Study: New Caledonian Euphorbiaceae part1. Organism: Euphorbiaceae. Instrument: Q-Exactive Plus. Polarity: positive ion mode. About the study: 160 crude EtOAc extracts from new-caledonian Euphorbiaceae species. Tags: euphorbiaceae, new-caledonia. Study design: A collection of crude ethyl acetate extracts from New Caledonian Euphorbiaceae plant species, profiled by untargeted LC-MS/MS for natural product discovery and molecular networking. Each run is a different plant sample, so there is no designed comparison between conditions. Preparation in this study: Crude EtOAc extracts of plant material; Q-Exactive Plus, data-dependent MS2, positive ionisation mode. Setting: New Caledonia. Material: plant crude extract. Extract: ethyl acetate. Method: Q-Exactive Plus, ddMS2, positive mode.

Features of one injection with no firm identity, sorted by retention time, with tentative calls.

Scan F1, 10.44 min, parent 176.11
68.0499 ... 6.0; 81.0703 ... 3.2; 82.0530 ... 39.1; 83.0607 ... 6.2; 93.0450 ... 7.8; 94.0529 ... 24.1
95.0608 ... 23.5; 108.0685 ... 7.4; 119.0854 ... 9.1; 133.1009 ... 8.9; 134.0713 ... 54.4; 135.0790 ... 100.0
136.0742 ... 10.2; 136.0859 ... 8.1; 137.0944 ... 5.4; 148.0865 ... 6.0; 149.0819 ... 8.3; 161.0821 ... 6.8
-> Not annotated.

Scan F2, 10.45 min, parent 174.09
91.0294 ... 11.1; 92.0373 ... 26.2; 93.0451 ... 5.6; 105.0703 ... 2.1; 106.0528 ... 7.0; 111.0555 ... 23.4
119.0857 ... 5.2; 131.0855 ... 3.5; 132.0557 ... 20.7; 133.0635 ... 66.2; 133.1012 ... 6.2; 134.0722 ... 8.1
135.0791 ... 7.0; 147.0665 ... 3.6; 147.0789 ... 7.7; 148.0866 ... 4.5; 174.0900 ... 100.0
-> Small ions: 147.0665 C7H7N4+, 132.0557 C7H6N3+, 131.0855 C10H11+, 119.0857 C9H11+.

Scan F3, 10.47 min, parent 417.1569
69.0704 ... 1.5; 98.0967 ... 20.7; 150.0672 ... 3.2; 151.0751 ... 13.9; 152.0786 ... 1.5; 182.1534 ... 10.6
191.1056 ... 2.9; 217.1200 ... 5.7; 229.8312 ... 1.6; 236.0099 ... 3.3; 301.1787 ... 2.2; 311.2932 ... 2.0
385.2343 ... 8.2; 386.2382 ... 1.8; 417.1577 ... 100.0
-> Small ions: 98.0967 C6H12N+, 69.0704 C5H9+.

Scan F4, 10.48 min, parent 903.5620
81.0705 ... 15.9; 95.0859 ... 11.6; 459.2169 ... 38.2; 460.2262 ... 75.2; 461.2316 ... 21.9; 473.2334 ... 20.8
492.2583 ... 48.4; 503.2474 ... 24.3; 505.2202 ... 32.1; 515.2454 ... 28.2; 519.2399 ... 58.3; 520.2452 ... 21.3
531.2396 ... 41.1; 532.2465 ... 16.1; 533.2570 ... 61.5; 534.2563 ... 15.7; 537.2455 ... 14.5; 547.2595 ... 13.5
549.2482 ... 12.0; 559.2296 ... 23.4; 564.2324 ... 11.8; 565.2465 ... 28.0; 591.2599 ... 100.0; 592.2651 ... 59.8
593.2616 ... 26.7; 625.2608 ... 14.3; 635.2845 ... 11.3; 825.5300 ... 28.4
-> Small ions: 95.0859 C7H11+, 81.0705 C6H9+.

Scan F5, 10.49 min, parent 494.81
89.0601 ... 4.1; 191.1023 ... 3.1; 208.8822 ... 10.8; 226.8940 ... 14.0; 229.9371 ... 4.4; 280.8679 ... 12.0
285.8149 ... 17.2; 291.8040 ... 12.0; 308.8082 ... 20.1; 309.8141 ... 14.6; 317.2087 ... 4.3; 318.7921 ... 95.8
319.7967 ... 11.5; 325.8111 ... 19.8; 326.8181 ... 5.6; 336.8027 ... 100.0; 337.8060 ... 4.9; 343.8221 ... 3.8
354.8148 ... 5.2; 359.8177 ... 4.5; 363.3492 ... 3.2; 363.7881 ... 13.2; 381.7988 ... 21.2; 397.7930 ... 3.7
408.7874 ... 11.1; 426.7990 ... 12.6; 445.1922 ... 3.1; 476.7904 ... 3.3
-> Reads as inorganic or metal-containing ion.

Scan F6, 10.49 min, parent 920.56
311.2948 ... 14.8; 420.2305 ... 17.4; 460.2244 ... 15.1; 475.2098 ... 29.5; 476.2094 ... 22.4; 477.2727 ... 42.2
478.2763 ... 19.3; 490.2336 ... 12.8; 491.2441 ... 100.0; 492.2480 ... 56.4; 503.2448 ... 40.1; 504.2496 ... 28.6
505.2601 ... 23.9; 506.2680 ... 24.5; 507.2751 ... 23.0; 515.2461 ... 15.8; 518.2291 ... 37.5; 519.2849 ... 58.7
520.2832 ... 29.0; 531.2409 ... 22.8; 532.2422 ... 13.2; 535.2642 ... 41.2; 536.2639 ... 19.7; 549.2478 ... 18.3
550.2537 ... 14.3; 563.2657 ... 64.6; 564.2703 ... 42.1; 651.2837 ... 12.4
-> Ion formula probably C55H75N4O8+. What was isolated is the M+1 isotope of that ion.

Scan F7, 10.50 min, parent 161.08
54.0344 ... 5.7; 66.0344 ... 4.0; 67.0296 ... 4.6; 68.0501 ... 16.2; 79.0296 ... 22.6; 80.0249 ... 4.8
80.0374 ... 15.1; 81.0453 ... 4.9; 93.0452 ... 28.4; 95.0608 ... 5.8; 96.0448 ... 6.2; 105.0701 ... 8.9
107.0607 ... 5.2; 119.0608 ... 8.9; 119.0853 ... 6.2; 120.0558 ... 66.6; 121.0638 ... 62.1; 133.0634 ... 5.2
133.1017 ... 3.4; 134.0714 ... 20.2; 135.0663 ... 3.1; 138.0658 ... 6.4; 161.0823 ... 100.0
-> Small ions: 107.0607 C6H7N2+, 96.0448 C5H6NO+, 95.0608 C5H7N2+, 93.0452 C5H5N2+, 81.0453 C4H5N2+, 79.0296 C4H3N2+, 68.0501 C4H6N+, 67.0296 C3H3N2+, 66.0344 C4H4N+.

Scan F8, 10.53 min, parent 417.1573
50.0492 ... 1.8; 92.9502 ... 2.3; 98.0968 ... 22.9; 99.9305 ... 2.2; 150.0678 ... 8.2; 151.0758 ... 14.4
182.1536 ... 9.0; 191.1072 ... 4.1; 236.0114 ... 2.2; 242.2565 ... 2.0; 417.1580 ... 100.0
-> Small ions: 151.0758 C9H11O2+, 98.0968 C6H12N+.

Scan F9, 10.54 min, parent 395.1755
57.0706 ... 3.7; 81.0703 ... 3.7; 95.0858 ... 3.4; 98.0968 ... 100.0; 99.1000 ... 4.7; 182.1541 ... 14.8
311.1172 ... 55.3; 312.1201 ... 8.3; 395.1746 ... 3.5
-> Small ions: 98.0968 C6H12N+.

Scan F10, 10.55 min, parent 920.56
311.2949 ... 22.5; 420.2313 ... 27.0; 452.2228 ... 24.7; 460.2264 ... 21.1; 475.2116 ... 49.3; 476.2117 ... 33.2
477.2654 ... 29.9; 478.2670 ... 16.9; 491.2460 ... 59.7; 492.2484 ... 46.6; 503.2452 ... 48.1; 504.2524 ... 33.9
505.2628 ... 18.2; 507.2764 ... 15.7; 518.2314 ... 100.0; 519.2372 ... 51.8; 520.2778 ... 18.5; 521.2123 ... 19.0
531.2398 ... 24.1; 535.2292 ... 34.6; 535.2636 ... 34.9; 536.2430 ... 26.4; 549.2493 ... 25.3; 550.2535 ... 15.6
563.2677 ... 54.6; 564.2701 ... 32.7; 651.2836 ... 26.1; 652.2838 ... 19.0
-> Ion formula probably C55H75N4O8+. What was isolated is the M+1 isotope of that ion.

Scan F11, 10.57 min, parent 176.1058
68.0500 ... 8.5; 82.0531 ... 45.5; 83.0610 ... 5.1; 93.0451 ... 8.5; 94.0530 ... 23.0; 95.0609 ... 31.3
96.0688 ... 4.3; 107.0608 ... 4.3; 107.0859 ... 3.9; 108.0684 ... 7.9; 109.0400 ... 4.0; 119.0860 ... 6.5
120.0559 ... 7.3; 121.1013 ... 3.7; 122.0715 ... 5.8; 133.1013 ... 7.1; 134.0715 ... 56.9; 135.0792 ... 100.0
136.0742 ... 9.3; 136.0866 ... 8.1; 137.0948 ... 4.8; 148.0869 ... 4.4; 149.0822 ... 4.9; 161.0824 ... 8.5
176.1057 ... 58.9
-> Small ions: 161.0824 C8H9N4+, 136.0866 C7H10N3+, 134.0715 C7H8N3+, 122.0715 C6H8N3+, 120.0559 C6H6N3+, 119.0860 C9H11+, 68.0500 C4H6N+.

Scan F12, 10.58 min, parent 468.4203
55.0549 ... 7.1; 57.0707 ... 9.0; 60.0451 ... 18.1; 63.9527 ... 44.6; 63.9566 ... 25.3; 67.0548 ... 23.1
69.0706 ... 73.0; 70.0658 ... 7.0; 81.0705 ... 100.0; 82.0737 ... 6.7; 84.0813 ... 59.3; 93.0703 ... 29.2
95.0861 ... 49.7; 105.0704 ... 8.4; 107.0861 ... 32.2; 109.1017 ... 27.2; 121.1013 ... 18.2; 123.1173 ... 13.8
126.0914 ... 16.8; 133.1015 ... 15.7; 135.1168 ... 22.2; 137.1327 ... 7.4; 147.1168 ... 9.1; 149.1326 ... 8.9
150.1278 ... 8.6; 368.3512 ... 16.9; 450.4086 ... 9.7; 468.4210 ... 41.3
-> Small ions: 150.1278 C10H16N+, 149.1326 C11H17+, 137.1327 C10H17+, 126.0914 C7H12NO+, 109.1017 C8H13+, 107.0861 C8H11+, 105.0704 C8H9+, 95.0861 C7H11+, 93.0703 C7H9+, 84.0813 C5H10N+, 81.0705 C6H9+, 67.0548 C5H7+. Commonly read as 84.0813 (lysine or pipecolate immonium), though other structures fit.

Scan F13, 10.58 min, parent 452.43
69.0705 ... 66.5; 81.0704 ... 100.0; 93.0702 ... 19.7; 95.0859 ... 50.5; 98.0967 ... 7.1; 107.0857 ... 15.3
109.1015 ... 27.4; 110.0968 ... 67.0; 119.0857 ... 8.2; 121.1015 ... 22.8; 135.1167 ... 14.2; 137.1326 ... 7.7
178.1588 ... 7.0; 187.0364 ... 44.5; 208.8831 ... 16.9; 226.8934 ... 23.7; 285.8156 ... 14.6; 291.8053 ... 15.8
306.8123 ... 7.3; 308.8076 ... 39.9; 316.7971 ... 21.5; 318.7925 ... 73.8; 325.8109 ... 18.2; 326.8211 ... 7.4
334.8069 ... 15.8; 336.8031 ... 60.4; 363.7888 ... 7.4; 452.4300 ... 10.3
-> Small ions: 137.1326 C10H17+, 119.0857 C9H11+, 110.0968 C7H12N+, 109.1015 C8H13+, 107.0857 C8H11+, 98.0967 C6H12N+, 95.0859 C7H11+, 93.0702 C7H9+, 81.0704 C6H9+.

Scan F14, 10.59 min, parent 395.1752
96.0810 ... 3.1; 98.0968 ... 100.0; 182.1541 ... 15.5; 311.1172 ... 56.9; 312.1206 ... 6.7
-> Small ions: 98.0968 C6H12N+.

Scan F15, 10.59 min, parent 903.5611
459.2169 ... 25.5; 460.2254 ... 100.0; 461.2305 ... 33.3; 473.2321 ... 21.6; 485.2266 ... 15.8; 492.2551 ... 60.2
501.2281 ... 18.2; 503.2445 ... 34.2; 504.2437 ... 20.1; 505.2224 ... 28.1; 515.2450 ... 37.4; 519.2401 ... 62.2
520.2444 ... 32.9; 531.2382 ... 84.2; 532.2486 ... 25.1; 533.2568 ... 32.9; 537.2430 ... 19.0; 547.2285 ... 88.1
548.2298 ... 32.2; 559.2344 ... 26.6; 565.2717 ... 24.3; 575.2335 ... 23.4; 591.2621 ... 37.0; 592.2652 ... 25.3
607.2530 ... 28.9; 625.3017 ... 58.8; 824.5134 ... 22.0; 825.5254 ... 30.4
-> No annotation.

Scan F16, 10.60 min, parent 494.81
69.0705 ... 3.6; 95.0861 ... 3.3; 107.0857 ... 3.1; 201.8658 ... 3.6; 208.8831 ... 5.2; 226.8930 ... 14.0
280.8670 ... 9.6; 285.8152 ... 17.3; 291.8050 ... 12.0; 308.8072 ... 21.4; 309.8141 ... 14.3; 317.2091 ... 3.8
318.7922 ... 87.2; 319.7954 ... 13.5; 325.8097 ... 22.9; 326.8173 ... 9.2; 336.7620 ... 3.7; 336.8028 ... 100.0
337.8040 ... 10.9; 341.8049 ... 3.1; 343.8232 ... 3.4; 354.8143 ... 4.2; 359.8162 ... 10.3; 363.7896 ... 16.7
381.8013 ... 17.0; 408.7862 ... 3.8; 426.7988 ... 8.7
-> Reads as inorganic or metal-containing ion.

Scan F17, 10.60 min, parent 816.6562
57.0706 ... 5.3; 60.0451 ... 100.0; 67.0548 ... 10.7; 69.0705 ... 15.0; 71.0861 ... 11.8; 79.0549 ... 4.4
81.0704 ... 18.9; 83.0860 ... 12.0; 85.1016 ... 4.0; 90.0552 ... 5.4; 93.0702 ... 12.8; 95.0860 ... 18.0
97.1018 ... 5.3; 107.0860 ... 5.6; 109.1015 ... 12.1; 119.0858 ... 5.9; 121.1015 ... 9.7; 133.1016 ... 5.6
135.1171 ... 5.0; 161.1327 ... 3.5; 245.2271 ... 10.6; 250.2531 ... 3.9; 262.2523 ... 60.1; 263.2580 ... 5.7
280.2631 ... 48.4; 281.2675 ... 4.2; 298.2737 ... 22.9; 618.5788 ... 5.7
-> Small ions: 119.0858 C9H11+, 109.1015 C8H13+, 107.0860 C8H11+, 97.1018 C7H13+, 95.0860 C7H11+, 93.0702 C7H9+, 90.0552 C3H8NO2+, 83.0860 C6H11+, 81.0704 C6H9+, 71.0861 C5H11+, 69.0705 C5H9+, 67.0548 C5H7+.

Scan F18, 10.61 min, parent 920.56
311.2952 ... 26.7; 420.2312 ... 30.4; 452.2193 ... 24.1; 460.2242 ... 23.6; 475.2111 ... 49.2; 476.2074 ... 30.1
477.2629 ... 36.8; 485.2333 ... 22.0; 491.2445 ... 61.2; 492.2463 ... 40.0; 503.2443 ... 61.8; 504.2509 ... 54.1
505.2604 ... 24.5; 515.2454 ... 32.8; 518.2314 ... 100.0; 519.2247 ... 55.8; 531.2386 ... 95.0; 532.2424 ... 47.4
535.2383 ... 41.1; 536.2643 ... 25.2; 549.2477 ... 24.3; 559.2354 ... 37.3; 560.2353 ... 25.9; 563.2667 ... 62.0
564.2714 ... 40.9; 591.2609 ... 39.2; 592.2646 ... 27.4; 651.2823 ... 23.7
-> C55H75N4O8+; most likely C55H74N4O8 as [M+H]+. No structure assigned. What was isolated is the M+1 isotope of that ion.

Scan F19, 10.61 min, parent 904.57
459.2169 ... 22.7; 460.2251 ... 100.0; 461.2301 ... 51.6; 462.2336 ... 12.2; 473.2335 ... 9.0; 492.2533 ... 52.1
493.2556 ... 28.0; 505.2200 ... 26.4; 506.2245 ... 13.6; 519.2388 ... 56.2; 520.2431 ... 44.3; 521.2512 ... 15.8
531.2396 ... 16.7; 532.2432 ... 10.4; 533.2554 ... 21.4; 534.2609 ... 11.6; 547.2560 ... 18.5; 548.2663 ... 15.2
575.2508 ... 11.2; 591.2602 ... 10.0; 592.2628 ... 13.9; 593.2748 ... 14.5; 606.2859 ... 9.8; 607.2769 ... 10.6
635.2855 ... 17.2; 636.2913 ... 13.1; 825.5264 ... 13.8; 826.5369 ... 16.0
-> C55H75N4O7+; most likely C55H74N4O7 as [M+H]+. No structure assigned. Likely class: Tetrapyrroles and derivatives. What was isolated is the M+1 isotope of that ion.
